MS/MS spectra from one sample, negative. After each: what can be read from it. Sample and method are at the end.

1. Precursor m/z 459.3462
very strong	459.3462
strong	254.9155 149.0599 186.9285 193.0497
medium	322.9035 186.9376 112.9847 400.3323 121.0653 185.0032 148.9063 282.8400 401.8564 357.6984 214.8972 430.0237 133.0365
Composition C29H47O4-; not identified further. Elutes at 191 s. Energy setting: 35.

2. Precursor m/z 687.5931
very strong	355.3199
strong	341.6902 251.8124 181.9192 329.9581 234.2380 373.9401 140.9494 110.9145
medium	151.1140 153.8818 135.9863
Likely inorganic or metal-containing ion. Elutes at 192 s. Energy setting: 35.

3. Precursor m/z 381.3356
very strong	381.3356 [C24H45O3- precursor]
strong	335.3301 [C23H43O-]
medium	176.9000
weak	244.8861 305.0380 298.1430 216.9716 332.6558 107.0718 [C4H11O3-] 189.0719 174.9144 334.6762 346.0074 194.1188 189.8866
Best ion formula, uncertain: C24H45O3-. This scan alone may not settle the call. Elutes at 193 s. Energy setting: 35.

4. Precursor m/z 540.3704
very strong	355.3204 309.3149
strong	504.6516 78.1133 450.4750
Formula candidates: C33H50NO5- 0.20. Elutes at 193 s. Energy setting: 35.

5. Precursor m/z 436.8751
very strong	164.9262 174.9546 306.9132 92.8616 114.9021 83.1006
Likely inorganic or metal-containing ion. Elutes at 193 s. Energy setting: 35.

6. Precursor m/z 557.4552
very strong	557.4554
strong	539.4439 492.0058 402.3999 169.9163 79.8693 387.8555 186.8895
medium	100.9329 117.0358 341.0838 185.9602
Composition C36H61O4-; not identified further. This scan alone may not settle the call. Some main peaks are unassigned, so the spectrum may be mixed. Elutes at 198 s. Energy setting: 35.

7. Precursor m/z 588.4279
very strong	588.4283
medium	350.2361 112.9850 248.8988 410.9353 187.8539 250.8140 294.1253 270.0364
Composition C32H62NO6S-; not identified further. This scan alone may not settle the call. The spectrum may be mixed. Elutes at 199 s. Energy setting: 35.

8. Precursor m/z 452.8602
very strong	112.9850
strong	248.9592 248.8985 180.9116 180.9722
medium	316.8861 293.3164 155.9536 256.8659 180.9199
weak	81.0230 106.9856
Likely inorganic or metal-containing ion. The spectrum may be mixed. Elutes at 200 s. Energy setting: 35.

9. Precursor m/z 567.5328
very strong	283.2629 [C18H35O2-]
weak	431.0401 215.8271 367.0877 260.9606
Best ion formula, uncertain: C36H71O4-. Elutes at 202 s. Energy setting: 35.

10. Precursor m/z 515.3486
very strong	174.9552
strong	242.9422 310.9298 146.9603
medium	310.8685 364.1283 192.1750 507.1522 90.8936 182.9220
Best ion formula, uncertain: C29H52ClO5-. This ion alone may not settle the call. Some main peaks are unassigned, so the spectrum may be mixed. The spectrum may be mixed. Elutes at 202 s. Energy setting: 35.

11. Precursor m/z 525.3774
very strong	419.3512 [C27H47O3-]
strong	137.0601 [C8H9O2-] 341.3040 [C21H41O3-] 151.0755 [C9H11O2-] 308.9146 401.9213
medium	327.1223 485.0797 224.0744 433.2161 82.0715 355.8676 153.9351 129.9676
Composition C30H53O7-; not identified further. This scan alone may not settle the call. Elutes at 203 s. Energy setting: 35.

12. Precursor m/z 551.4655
very strong	551.4657 [C34H63O5- precursor] 269.2109 [C16H29O3-]
strong	299.2571 [C18H35O3-]
medium	266.9648 281.2480 [C18H33O2-] 251.2003 [C16H27O2-] 297.2417 [C18H33O3-] 297.6785 223.2496 448.0793 237.9847 97.9351 361.3452 [C25H45O-] 410.4920 340.2361 147.9410 277.0759
weak	137.0986 285.8413 473.8748 193.2403 122.0484
Best ion formula, uncertain: C34H63O5-. This scan alone may not settle the call. Elutes at 204 s. Energy setting: 35.

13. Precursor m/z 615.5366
very strong	283.2629 [C18H35O2-]
Best ion formula, uncertain: C40H71O4-. Elutes at 204 s. Energy setting: 35.

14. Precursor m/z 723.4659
very strong	723.4657 [C40H67O11- precursor]
weak	101.0604 [C5H9O2-] 87.0447 [C4H7O2-] 439.2690 [C24H39O7-]
Tentatively Nigericin, COC1CC(CC2CCC(C)C(C(C)C(=O)O)O2)OC2(OC(C)(C3CCC(C)(C4OC(C5OC(O)(CO)C(C)CC5C)CC4C)O3)CC2C)C1C (C40H68O11, [M-H]-). Elutes at 206 s. Energy setting: 35.
Structure candidates for C40H68O11 [M-H]-, most likely first: Nigericin, COC1CC(CC2CCC(C)C(C(C)C(=O)O)O2)OC2(OC(C)(C3CCC(C)(C4OC(C5OC(O)(CO)C(C)CC5C)CC4C)O3)CC2C)C1C (0.55); CC1CC(C)C(O)(CO)OC1C1CC(C)C(C2(C)CCC(C3(C)CC(C)C4(OC(CC5CCC(C)C(C(C)C(=O)O)O5)CC(CO)C4C)O3)O2)O1 (0.12); Abierixin, COC1CC(CC(O)CCC(C)C=C(C)C(=O)O)OC2(OC(C)(C3CCC(C)(C4OC(C5OC(O)(CO)C(C)CC5C)CC4C)O3)CC2C)C1C (0.07); other (0.26)

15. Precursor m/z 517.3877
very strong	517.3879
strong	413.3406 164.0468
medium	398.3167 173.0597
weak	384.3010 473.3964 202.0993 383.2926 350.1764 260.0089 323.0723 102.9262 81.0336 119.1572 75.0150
Formula candidates: C32H53O5- 0.58. The first would be C32H54O5 as [M-H]-. Under C32H53O5-: fragments: 473.3964 C31H53O3-, 413.3406 C28H45O2-, 383.2926 C26H39O2-, 173.0597 C11H9O2-, 81.0336 C5H5O-. Elutes at 206 s. Energy setting: 35.

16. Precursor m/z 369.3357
very strong	369.3357 [C23H45O3- precursor]
strong	323.3302 [C22H43O-]
medium	164.9261 325.0931 297.1004 254.9243
weak	186.9389 146.9605 190.7897 174.9550 69.9411 132.9107 91.9706
Best ion formula, uncertain: C23H45O3-. The spectrum may be mixed. Elutes at 207 s. Energy setting: 35.

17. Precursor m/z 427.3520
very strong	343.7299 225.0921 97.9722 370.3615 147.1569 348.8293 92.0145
Best ion formula, uncertain: C24H47N2O4-. This scan alone may not settle the call. Some main peaks are unassigned, so the spectrum may be mixed. Elutes at 208 s. Energy setting: 35.

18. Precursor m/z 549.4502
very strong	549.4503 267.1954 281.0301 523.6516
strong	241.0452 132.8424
Composition C34H61O5-; not identified further. This scan alone may not settle the call. Some main peaks are unassigned, so the spectrum may be mixed. Elutes at 208 s. Energy setting: 35.

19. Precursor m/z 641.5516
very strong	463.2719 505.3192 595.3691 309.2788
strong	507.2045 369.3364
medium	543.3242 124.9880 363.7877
Ion C42H73O4-, likely [M-H]- of C42H74O4; structure open. Some main peaks are unassigned, so the spectrum may be mixed. The spectrum may be mixed. Elutes at 208 s. Energy setting: 35.

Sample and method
Organism or sample type: Homo sapiens
MS platform: Obitrap ID-X Tribrid
Study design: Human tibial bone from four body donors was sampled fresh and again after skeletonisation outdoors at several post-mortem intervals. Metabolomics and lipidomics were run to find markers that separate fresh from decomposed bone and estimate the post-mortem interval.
Time: 790 days post-mortem
Decomposition stage: Skeletonised
Material: tibial bone
Method: HILIC, negative ESI, metabolomics
Clinical group: deceased body donor
Data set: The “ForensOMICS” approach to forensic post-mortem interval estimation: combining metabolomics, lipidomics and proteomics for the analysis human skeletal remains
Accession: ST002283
